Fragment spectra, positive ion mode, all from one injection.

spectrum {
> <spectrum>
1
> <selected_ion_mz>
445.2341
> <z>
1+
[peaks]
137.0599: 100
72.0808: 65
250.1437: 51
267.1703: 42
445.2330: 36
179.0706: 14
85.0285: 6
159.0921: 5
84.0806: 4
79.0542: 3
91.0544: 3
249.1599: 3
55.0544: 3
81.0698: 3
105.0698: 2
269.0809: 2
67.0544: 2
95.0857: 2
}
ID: [M+H]+ of C24H32N2O6; best candidate, uncertain: JBIR-94, COc1cc(CCC(=O)NCCCCNC(=O)CCc2ccc(O)c(OC)c2)ccc1O. Likely class: Phenols. Observed at 5.1 min.
Possible structures for C24H32N2O6 [M+H]+ (probability): JBIR-94, COc1cc(CCC(=O)NCCCCNC(=O)CCc2ccc(O)c(OC)c2)ccc1O: 67% | something else: 33%
Fragment ions: 72.0808 C4H10N+ | 84.0806 C5H10N+ | 85.0285 C4H5O2+ | 137.0599 C8H9O2+ | 159.0921 C10H11N2+ | 179.0706 C10H11O3+ | 250.1437 C14H20NO3+ (C10H13NO3 lost) | 267.1703 C14H23N2O3+ (C10H10O3 lost) | 445.2330 precursor

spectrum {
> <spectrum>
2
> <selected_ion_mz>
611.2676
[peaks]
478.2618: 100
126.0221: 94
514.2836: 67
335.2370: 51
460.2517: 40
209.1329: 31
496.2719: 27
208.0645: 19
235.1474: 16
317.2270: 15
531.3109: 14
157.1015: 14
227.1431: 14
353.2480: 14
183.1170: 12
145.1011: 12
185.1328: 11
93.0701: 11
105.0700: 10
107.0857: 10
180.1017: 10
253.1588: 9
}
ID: C26H47N2O10S2+; most likely C26H43NO10S2 as [M+NH4]+. No structure assigned. Observed at 5.1 min.
Possible structures for C26H43NO10S2 [M+NH4]+ (probability): CC(CCC(=O)NCCS(=O)(=O)O)C1CCC2C3C(=O)CC4CC(OS(=O)(=O)O)CCC4(C)C3CC(O)C12C (in silico): 6% | CC(CCC(=O)NCCS(=O)(=O)O)C1CCC2C3C(OS(=O)(=O)O)CC4CC(=O)CCC4(C)C3CC(O)C12C (in silico): 4% | something else: 90%
Fragment ions: 93.0701 C7H9+ | 105.0700 C8H9+ | 107.0857 C8H11+ | 126.0221 C2H8NO3S+ | 145.1011 C11H13+ | 157.1015 C12H13+ | 180.1017 C10H14NO2+ | 183.1170 C14H15+ | 185.1328 C14H17+ | 208.0645 C7H14NO4S+ | 227.1431 C16H19O+ | 514.2836 C26H44NO7S+ (H3NO3S lost) | 531.3109 C26H47N2O7S+ (SO3 lost)

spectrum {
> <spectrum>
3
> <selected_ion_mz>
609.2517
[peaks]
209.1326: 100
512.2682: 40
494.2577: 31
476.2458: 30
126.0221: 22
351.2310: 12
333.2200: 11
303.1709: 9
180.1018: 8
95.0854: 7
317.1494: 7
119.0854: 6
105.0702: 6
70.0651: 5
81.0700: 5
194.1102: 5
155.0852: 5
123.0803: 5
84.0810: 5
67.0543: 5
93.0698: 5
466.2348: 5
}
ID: Tentative composition C26H45N2O10S2+. Likely class: Steroids and steroid derivatives. Observed at 5.1 min.
Possible structures for C26H41NO10S2 [M+NH4]+ (probability): CC(CCC(=O)NCCS(=O)(=O)O)C1CCC2C3C(=O)CC4CC(=O)CCC4(C)C3CC(OS(=O)(=O)O)C12C (in silico): 11% | CC(CCC(=O)NCCS(=O)(=O)O)C1CCC2C3C(OS(=O)(=O)O)CC4=CC(=O)CCC4(C)C3CC(O)C12C (in silico): 4% | something else: 85%
Fragment ions: 67.0543 C5H7+ | 70.0651 C4H8N+ | 81.0700 C6H9+ | 84.0810 C5H10N+ | 93.0698 C7H9+ | 95.0854 C7H11+ | 105.0702 C8H9+ | 119.0854 C9H11+ | 123.0803 C8H11O+ | 126.0221 C2H8NO3S+ | 155.0852 C12H11+ | 180.1018 C10H14NO2+ | 303.1709 C17H23N2O3+ | 317.1494 C17H21N2O4+ | 333.2200 C16H33N2O3S+ | 476.2458 C23H40O8S+• | 512.2682 C26H42NO7S+ (H3NO3S lost)

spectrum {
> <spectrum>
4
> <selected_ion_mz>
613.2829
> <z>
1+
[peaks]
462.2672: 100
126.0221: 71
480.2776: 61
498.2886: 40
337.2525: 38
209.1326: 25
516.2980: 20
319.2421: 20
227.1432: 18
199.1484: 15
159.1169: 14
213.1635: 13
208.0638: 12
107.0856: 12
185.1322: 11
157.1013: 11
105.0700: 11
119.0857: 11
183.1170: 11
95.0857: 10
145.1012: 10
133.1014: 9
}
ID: Ion formula C26H49N2O10S2+; adduct and structure open. Likely class: Steroids and steroid derivatives. Observed at 5.2 min.
Fragment ions: 95.0857 C7H11+ | 105.0700 C8H9+ | 107.0856 C8H11+ | 119.0857 C9H11+ | 126.0221 C2H8NO3S+ | 133.1014 C10H13+ | 145.1012 C11H13+ | 157.1013 C12H13+ | 159.1169 C12H15+ | 183.1170 C14H15+ | 185.1322 C14H17+ | 199.1484 C15H19+ | 208.0638 C7H14NO4S+ | 213.1635 C16H21+ | 227.1432 C16H19O+ | 516.2980 C26H46NO7S+ (H3NO3S lost)

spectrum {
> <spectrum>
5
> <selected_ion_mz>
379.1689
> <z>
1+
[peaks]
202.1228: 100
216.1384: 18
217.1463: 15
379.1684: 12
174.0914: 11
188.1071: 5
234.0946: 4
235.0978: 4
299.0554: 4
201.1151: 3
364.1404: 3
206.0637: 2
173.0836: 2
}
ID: Tentative composition C19H27N2O4S+. Another ion of the same compound would help confirm this. Observed at 5.2 min.
Fragment ions: 174.0914 C11H12NO+ | 188.1071 C12H14NO+ (C7H13NO3S lost) | 202.1228 C13H16NO+ (C6H11NO3S lost) | 216.1384 C14H18NO+ (C5H9NO3S lost) | 217.1463 C14H19NO+• | 234.0946 C13H16NOS+ (C6H11NO3 lost) | 379.1684 precursor

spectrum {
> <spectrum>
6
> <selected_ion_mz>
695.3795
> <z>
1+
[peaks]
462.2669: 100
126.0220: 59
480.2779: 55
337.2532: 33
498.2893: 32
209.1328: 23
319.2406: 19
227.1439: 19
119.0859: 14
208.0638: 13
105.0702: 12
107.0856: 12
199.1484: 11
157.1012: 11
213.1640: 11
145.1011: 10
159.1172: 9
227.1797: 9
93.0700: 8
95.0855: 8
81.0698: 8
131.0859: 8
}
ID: Ion formula C32H59N2O12S+; adduct and structure open. Likely class: Steroids and steroid derivatives. Observed at 5.2 min.
Fragment ions: 81.0698 C6H9+ | 93.0700 C7H9+ | 95.0855 C7H11+ | 105.0702 C8H9+ | 107.0856 C8H11+ | 119.0859 C9H11+ | 126.0220 C2H8NO3S+ | 131.0859 C10H11+ | 145.1011 C11H13+ | 157.1012 C12H13+ | 159.1172 C12H15+ | 199.1484 C15H19+ | 208.0638 C7H14NO4S+ | 213.1640 C16H21+ | 227.1439 C16H19O+ | 227.1797 C17H23+ | 319.2406 C16H35N2O2S+

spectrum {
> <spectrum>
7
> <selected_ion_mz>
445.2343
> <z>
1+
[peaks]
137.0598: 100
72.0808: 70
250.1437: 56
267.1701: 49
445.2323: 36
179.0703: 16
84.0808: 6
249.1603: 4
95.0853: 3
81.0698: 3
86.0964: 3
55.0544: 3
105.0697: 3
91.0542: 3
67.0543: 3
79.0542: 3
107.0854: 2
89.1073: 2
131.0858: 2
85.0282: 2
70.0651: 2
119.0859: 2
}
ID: [M+H]+ of C24H32N2O6; best candidate, uncertain: JBIR-94, COc1cc(CCC(=O)NCCCCNC(=O)CCc2ccc(O)c(OC)c2)ccc1O. Likely class: Phenols. Observed at 5.2 min.
Possible structures for C24H32N2O6 [M+H]+ (probability): JBIR-94, COc1cc(CCC(=O)NCCCCNC(=O)CCc2ccc(O)c(OC)c2)ccc1O: 67% | something else: 33%
Fragment ions: 72.0808 C4H10N+ | 84.0808 C5H10N+ | 137.0598 C8H9O2+ | 179.0703 C10H11O3+ | 250.1437 C14H20NO3+ (C10H13NO3 lost) | 267.1701 C14H23N2O3+ (C10H10O3 lost) | 445.2323 precursor

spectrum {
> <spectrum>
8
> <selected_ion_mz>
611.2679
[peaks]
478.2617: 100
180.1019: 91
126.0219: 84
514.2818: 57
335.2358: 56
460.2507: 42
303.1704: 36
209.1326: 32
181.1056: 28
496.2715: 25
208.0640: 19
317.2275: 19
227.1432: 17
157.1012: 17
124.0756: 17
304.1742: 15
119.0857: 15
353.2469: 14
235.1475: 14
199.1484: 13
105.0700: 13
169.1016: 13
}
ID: C26H47N2O10S2+; most likely C26H43NO10S2 as [M+NH4]+. No structure assigned. Observed at 5.2 min.
Possible structures for C26H43NO10S2 [M+NH4]+ (probability): CC(CCC(=O)NCCS(=O)(=O)O)C1CCC2C3C(=O)CC4CC(OS(=O)(=O)O)CCC4(C)C3CC(O)C12C (in silico): 6% | CC(CCC(=O)NCCS(=O)(=O)O)C1CCC2C3C(OS(=O)(=O)O)CC4CC(=O)CCC4(C)C3CC(O)C12C (in silico): 4% | something else: 90%
Fragment ions: 105.0700 C8H9+ | 119.0857 C9H11+ | 124.0756 C7H10NO+ | 126.0219 C2H8NO3S+ | 157.1012 C12H13+ | 169.1016 C13H13+ | 180.1019 C10H14NO2+ | 199.1484 C15H19+ | 208.0640 C7H14NO4S+ | 227.1432 C16H19O+ | 303.1704 C17H23N2O3+ | 317.2275 C24H29+ | 460.2507 C23H40O7S+• | 514.2818 C26H44NO7S+ (H3NO3S lost)

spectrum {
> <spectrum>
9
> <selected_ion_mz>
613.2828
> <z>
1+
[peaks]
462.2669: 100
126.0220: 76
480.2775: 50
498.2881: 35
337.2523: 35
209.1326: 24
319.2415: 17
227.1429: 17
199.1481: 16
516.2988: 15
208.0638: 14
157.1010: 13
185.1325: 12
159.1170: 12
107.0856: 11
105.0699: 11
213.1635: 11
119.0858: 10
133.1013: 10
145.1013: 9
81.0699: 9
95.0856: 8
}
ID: Ion formula C26H49N2O10S2+; adduct and structure open. Likely class: Steroids and steroid derivatives. Observed at 5.2 min.
Fragment ions: 81.0699 C6H9+ | 95.0856 C7H11+ | 105.0699 C8H9+ | 107.0856 C8H11+ | 119.0858 C9H11+ | 126.0220 C2H8NO3S+ | 133.1013 C10H13+ | 145.1013 C11H13+ | 157.1010 C12H13+ | 159.1170 C12H15+ | 185.1325 C14H17+ | 199.1481 C15H19+ | 208.0638 C7H14NO4S+ | 213.1635 C16H21+ | 227.1429 C16H19O+ | 516.2988 C26H46NO7S+ (H3NO3S lost)

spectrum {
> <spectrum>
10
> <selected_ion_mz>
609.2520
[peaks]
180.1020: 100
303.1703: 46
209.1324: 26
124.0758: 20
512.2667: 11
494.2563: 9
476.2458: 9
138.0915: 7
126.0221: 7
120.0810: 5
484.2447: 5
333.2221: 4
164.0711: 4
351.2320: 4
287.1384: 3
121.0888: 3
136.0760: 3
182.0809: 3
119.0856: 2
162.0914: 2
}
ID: Tentative composition C26H45N2O10S2+. A better scan would help confirm this. Observed at 5.2 min.
Possible structures for C26H41NO10S2 [M+NH4]+ (probability): CC(CCC(=O)NCCS(=O)(=O)O)C1CCC2C3C(=O)CC4CC(=O)CCC4(C)C3CC(OS(=O)(=O)O)C12C (in silico): 7% | CC(CCC(=O)NCCS(=O)(=O)O)C1CCC2C3C(OS(=O)(=O)O)CC4=CC(=O)CCC4(C)C3CC(O)C12C (in silico): 3% | something else: 90%
Fragment ions: 120.0810 C8H10N+ | 124.0758 C7H10NO+ | 126.0221 C2H8NO3S+ | 138.0915 C8H12NO+ | 180.1020 C10H14NO2+ | 303.1703 C17H23N2O3+ | 333.2221 C24H29O+ | 512.2667 C26H42NO7S+ (H3NO3S lost)

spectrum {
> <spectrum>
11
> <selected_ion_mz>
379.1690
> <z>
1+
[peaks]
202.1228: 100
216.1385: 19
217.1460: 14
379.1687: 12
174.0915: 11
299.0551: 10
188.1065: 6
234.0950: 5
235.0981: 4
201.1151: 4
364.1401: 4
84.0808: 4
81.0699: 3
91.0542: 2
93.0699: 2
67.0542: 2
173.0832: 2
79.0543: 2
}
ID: Candidate ion formulas, none certain: C19H27N2O4S+ (score 0.45, explains 86%). Observed at 5.2 min.

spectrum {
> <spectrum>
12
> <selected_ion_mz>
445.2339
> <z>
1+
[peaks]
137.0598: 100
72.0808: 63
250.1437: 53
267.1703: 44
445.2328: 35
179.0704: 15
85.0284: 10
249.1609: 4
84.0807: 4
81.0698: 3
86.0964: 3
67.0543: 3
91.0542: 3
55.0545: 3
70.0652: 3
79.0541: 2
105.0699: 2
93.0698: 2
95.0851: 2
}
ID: [M+H]+ of C24H32N2O6; best candidate, uncertain: JBIR-94, COc1cc(CCC(=O)NCCCCNC(=O)CCc2ccc(O)c(OC)c2)ccc1O. Likely class: Phenols. Observed at 5.2 min.
Possible structures for C24H32N2O6 [M+H]+ (probability): JBIR-94, COc1cc(CCC(=O)NCCCCNC(=O)CCc2ccc(O)c(OC)c2)ccc1O: 67% | something else: 33%
Fragment ions: 72.0808 C4H10N+ | 85.0284 C4H5O2+ | 137.0598 C8H9O2+ | 179.0704 C10H11O3+ | 250.1437 C14H20NO3+ (C10H13NO3 lost) | 267.1703 C14H23N2O3+ (C10H10O3 lost) | 445.2328 precursor

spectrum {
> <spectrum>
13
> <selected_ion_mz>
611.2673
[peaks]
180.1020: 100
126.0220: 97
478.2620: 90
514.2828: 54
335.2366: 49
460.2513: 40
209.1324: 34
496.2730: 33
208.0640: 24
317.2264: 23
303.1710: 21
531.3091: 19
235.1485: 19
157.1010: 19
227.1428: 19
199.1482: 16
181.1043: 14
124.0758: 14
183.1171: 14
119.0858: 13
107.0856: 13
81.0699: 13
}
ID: C26H47N2O10S2+; most likely C26H43NO10S2 as [M+NH4]+. No structure assigned. Observed at 5.3 min.
Possible structures for C26H43NO10S2 [M+NH4]+ (probability): CC(CCC(=O)NCCS(=O)(=O)O)C1CCC2C3C(=O)CC4CC(OS(=O)(=O)O)CCC4(C)C3CC(O)C12C (in silico): 6% | CC(CCC(=O)NCCS(=O)(=O)O)C1CCC2C3C(OS(=O)(=O)O)CC4CC(=O)CCC4(C)C3CC(O)C12C (in silico): 4% | something else: 90%
Fragment ions: 81.0699 C6H9+ | 107.0856 C8H11+ | 119.0858 C9H11+ | 124.0758 C7H10NO+ | 126.0220 C2H8NO3S+ | 157.1010 C12H13+ | 180.1020 C10H14NO2+ | 183.1171 C14H15+ | 199.1482 C15H19+ | 208.0640 C7H14NO4S+ | 227.1428 C16H19O+ | 303.1710 C17H23N2O3+ | 514.2828 C26H44NO7S+ (H3NO3S lost) | 531.3091 C26H47N2O7S+ (SO3 lost)

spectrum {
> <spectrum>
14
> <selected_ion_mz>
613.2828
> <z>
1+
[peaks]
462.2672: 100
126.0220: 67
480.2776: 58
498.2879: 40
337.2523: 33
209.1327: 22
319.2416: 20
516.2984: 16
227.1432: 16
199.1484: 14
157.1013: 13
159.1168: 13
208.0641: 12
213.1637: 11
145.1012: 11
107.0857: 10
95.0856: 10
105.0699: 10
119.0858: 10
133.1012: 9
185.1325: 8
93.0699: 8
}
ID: Ion formula C26H49N2O10S2+; adduct and structure open. Likely class: Steroids and steroid derivatives. Observed at 5.3 min.
Fragment ions: 93.0699 C7H9+ | 95.0856 C7H11+ | 105.0699 C8H9+ | 107.0857 C8H11+ | 119.0858 C9H11+ | 126.0220 C2H8NO3S+ | 133.1012 C10H13+ | 145.1012 C11H13+ | 157.1013 C12H13+ | 159.1168 C12H15+ | 185.1325 C14H17+ | 199.1484 C15H19+ | 208.0641 C7H14NO4S+ | 213.1637 C16H21+ | 227.1432 C16H19O+ | 516.2984 C26H46NO7S+ (H3NO3S lost)

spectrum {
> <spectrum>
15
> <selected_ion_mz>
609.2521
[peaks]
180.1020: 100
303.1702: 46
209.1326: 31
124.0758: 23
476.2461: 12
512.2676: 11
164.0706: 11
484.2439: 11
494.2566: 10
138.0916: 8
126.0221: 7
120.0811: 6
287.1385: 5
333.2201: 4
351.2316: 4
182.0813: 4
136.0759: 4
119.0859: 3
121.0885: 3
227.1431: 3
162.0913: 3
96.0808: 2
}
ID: Tentative composition C26H45N2O10S2+. A better scan would help confirm this. Observed at 5.3 min.
Possible structures for C26H41NO10S2 [M+NH4]+ (probability): CC(CCC(=O)NCCS(=O)(=O)O)C1CCC2C3C(=O)CC4CC(=O)CCC4(C)C3CC(OS(=O)(=O)O)C12C (in silico): 7% | CC(CCC(=O)NCCS(=O)(=O)O)C1CCC2C3C(OS(=O)(=O)O)CC4=CC(=O)CCC4(C)C3CC(O)C12C (in silico): 3% | something else: 90%
Fragment ions: 120.0811 C8H10N+ | 124.0758 C7H10NO+ | 126.0221 C2H8NO3S+ | 138.0916 C8H12NO+ | 164.0706 C9H10NO2+ | 180.1020 C10H14NO2+ | 287.1385 C16H19N2O3+ | 303.1702 C17H23N2O3+ | 512.2676 C26H42NO7S+ (H3NO3S lost)

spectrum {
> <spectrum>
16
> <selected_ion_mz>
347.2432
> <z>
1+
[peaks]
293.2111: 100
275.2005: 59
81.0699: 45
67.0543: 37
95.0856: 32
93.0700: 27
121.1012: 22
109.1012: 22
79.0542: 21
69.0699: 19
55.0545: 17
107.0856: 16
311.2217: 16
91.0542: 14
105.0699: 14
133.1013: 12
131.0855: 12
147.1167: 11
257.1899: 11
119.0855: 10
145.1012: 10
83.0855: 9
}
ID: C18H35O6+; most likely C18H34O6 as [M+H]+. No structure assigned. Likely class: Fatty Acyls. Observed at 5.3 min.
Possible structures for C18H34O6 [M+H]+ (probability): Phloionic acid, O=C(O)CCCCCCCC(O)C(O)CCCCCCCC(=O)O: 30% | something else: 70%
Fragment ions: 55.0545 C4H7+ | 67.0543 C5H7+ | 69.0699 C5H9+ | 79.0542 C6H7+ | 81.0699 C6H9+ | 83.0855 C6H11+ | 91.0542 C7H7+ | 93.0700 C7H9+ | 95.0856 C7H11+ | 105.0699 C8H9+ | 107.0856 C8H11+ | 109.1012 C8H13+ | 119.0855 C9H11+ | 121.1012 C9H13+ | 131.0855 C10H11+ | 133.1013 C10H13+ | 145.1012 C11H13+ | 147.1167 C11H15+ | 257.1899 C18H25O+ (H10O5 lost) | 275.2005 C18H27O2+ (H8O4 lost) | 293.2111 C18H29O3+ (3 H2O lost) | 311.2217 C18H31O4+ (2 H2O lost)

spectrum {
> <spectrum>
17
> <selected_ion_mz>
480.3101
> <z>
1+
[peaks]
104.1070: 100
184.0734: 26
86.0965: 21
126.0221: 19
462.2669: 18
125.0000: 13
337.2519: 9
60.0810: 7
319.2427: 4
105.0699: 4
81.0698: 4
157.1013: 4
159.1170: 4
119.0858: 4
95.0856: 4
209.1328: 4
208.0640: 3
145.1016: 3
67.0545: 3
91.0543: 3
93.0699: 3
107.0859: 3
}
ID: Probably LPC 15:1, C23H46NO7P, as [M+H]+. Observed at 5.3 min.
Fragment ions: 60.0810 C3H10N+ | 81.0698 C6H9+ | 86.0965 C5H12N+ | 104.1070 C5H14NO+ | 105.0699 C8H9+ | 125.0000 C2H6O4P+ | 157.1013 C12H13+ | 159.1170 C12H15+ | 184.0734 C5H15NO4P+

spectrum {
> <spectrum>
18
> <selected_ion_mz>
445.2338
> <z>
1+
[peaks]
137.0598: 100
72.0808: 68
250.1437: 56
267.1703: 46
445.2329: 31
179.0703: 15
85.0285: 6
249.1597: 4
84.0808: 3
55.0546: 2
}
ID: [M+H]+ of C24H32N2O6; best candidate, uncertain: JBIR-94, COc1cc(CCC(=O)NCCCCNC(=O)CCc2ccc(O)c(OC)c2)ccc1O. Likely class: Phenols. Observed at 5.3 min.
Possible structures for C24H32N2O6 [M+H]+ (probability): JBIR-94, COc1cc(CCC(=O)NCCCCNC(=O)CCc2ccc(O)c(OC)c2)ccc1O: 69% | something else: 31%
Fragment ions: 72.0808 C4H10N+ | 85.0285 C4H5O2+ | 137.0598 C8H9O2+ | 179.0703 C10H11O3+ | 249.1597 C14H21N2O2+ (C10H12O4 lost) | 250.1437 C14H20NO3+ (C10H13NO3 lost) | 267.1703 C14H23N2O3+ (C10H10O3 lost) | 445.2329 precursor

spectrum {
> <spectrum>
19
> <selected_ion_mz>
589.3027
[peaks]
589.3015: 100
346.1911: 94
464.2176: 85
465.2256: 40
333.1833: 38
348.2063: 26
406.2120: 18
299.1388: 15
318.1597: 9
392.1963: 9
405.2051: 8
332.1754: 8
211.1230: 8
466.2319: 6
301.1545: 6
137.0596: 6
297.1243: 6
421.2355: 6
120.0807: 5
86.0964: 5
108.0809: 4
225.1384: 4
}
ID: C33H41N4O6+; most likely C33H40N4O6 as [M+H]+. No structure assigned. Likely class: Tetrapyrroles and derivatives. Observed at 5.3 min.
Possible structures for C33H40N4O6 [M+H]+ (probability): CC=C1C(=CC2=NC(=Cc3[nH]c(CC4NC(=O)C(CC)=C4C)c(C)c3CCC(=O)O)C(CCC(=O)O)=C2C)NC(=O)C1C (in silico): 10% | something else: 90%
Fragment ions: 86.0964 C5H12N+ | 108.0809 C7H10N+ | 120.0807 C8H10N+ | 137.0596 C8H9O2+ | 211.1230 C14H15N2+ | 225.1384 C15H17N2+ | 297.1243 C17H17N2O3+ | 299.1388 C17H19N2O3+ | 301.1545 C17H21N2O3+ | 318.1597 C20H20N3O+ | 332.1754 C21H22N3O+ | 333.1833 C21H23N3O+• | 346.1911 C22H24N3O+ | 348.2063 C22H26N3O+ | 392.1963 C23H26N3O3+ (C10H15NO3 lost) | 406.2120 C24H28N3O3+ (C9H13NO3 lost) | 464.2176 C26H30N3O5+ (C7H11NO lost) | 589.3015 precursor

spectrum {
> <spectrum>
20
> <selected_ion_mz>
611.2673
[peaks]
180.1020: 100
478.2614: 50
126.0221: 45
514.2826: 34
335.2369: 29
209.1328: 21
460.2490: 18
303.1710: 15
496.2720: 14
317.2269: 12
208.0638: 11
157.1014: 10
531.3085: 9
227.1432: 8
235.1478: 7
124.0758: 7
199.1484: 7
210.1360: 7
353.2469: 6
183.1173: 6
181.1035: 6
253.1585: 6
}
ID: C26H47N2O10S2+; most likely C26H43NO10S2 as [M+NH4]+. No structure assigned. Observed at 5.3 min.
Possible structures for C26H43NO10S2 [M+NH4]+ (probability): CC(CCC(=O)NCCS(=O)(=O)O)C1CCC2C3C(=O)CC4CC(OS(=O)(=O)O)CCC4(C)C3CC(O)C12C (in silico): 6% | CC(CCC(=O)NCCS(=O)(=O)O)C1CCC2C3C(OS(=O)(=O)O)CC4CC(=O)CCC4(C)C3CC(O)C12C (in silico): 4% | something else: 90%
Fragment ions: 124.0758 C7H10NO+ | 126.0221 C2H8NO3S+ | 157.1014 C12H13+ | 180.1020 C10H14NO2+ | 183.1173 C14H15+ | 199.1484 C15H19+ | 208.0638 C7H14NO4S+ | 227.1432 C16H19O+ | 303.1710 C17H23N2O3+ | 460.2490 C23H40O7S+• | 514.2826 C26H44NO7S+ (H3NO3S lost) | 531.3085 C26H47N2O7S+ (SO3 lost)

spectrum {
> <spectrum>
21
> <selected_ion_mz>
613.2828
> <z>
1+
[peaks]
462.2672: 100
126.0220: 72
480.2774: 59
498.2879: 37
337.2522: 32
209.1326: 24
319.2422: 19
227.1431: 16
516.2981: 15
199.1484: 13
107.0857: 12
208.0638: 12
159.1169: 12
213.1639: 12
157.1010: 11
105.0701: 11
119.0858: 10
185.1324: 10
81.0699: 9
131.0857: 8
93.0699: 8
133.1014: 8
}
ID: Ion formula C26H49N2O10S2+; adduct and structure open. Likely class: Steroids and steroid derivatives. Observed at 5.3 min.
Fragment ions: 81.0699 C6H9+ | 93.0699 C7H9+ | 105.0701 C8H9+ | 107.0857 C8H11+ | 119.0858 C9H11+ | 126.0220 C2H8NO3S+ | 131.0857 C10H11+ | 133.1014 C10H13+ | 157.1010 C12H13+ | 159.1169 C12H15+ | 185.1324 C14H17+ | 199.1484 C15H19+ | 208.0638 C7H14NO4S+ | 213.1639 C16H21+ | 227.1431 C16H19O+ | 516.2981 C26H46NO7S+ (H3NO3S lost)

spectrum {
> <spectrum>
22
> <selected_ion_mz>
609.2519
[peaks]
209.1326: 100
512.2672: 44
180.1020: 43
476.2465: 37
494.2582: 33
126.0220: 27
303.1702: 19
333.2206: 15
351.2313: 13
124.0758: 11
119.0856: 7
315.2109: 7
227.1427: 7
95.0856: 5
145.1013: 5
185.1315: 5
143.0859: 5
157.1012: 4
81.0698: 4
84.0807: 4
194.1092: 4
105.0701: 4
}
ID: Tentative composition C26H45N2O10S2+. Likely class: Steroids and steroid derivatives. Observed at 5.3 min.
Possible structures for C26H41NO10S2 [M+NH4]+ (probability): CC(CCC(=O)NCCS(=O)(=O)O)C1CCC2C3C(=O)CC4CC(=O)CCC4(C)C3CC(OS(=O)(=O)O)C12C (in silico): 11% | CC(CCC(=O)NCCS(=O)(=O)O)C1CCC2C3C(OS(=O)(=O)O)CC4=CC(=O)CCC4(C)C3CC(O)C12C (in silico): 4% | something else: 85%
Fragment ions: 81.0698 C6H9+ | 84.0807 C5H10N+ | 95.0856 C7H11+ | 105.0701 C8H9+ | 119.0856 C9H11+ | 124.0758 C7H10NO+ | 126.0220 C2H8NO3S+ | 143.0859 C11H11+ | 145.1013 C11H13+ | 157.1012 C12H13+ | 180.1020 C10H14NO2+ | 227.1427 C16H19O+ | 303.1702 C17H23N2O3+ | 512.2672 C26H42NO7S+ (H3NO3S lost)

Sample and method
Organism or sample type: Mus musculus
Mass spectrometer: Q Exactive
Study design: Fecal metabolomes of mice made hyperglycemic with streptozotocin or given a sham vehicle, then treated with antibiotic. The study asks how hyperglycemia affects gut metabolome resilience to antibiotic treatment.
Strain: C57BL/6J
Material: feces
Method: Q Exactive
Data set: Hyperglycemic Gut Antibiotic Resilience
Tags: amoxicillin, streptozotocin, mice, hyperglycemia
